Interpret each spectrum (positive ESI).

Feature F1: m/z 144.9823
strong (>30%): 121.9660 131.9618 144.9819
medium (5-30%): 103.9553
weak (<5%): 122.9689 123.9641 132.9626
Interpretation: Ion formula probably C2H7ClO3P+. A better scan would help confirm this. Some main peaks are unassigned, so the spectrum may be mixed. Observed at 9.9 min.

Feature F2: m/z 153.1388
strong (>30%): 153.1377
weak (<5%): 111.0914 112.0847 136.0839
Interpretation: The ion is C9H17N2+. Observed at 10.0 min.

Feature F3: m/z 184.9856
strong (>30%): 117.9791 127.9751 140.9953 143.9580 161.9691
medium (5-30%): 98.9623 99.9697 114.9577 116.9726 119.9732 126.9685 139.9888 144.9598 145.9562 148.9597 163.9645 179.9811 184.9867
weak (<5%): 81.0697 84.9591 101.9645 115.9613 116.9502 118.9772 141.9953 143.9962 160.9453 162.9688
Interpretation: Reads as inorganic or metal-containing ion. Confidence 0.80. Observed at 10.0 min.

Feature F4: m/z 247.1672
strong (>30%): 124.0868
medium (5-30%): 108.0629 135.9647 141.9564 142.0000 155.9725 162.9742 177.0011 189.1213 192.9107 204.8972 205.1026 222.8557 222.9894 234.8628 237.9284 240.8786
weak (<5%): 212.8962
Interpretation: Ion formula probably C12H19N6+. A better scan would help confirm this. Confidence 0.72. Observed at 10.0 min.
Peak formulas, by exact mass: 124.0868: C6H10N3+

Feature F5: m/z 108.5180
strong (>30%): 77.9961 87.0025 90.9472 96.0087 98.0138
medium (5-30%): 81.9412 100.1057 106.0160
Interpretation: Reads as inorganic or metal-containing ion. A better scan would help confirm this. Confidence 0.73. Observed at 10.0 min.

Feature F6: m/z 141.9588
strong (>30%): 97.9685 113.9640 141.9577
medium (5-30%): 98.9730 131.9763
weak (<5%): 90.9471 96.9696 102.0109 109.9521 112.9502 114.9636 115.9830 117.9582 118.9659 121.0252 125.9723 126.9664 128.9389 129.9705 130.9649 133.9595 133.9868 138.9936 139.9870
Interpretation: Reads as inorganic or metal-containing ion. Confidence 0.80. Observed at 10.0 min.

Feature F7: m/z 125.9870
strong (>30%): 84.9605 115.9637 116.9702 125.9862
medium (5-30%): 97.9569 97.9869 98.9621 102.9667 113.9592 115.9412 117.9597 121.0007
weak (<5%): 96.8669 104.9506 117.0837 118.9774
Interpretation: Reads as inorganic or metal-containing ion. Confidence 0.80. Observed at 10.0 min.

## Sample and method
Sample origin: Homo sapiens
Mass spectrometer: maXis
Preparation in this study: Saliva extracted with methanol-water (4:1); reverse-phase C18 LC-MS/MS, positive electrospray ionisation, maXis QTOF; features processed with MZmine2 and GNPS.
Clinical group: healthy, caries free
Extract: methanol-water (4:1)
Material: saliva
Dentition stage: Mixed
Method: C18 reverse phase, ESI positive, maXis
Study: Children Saliva
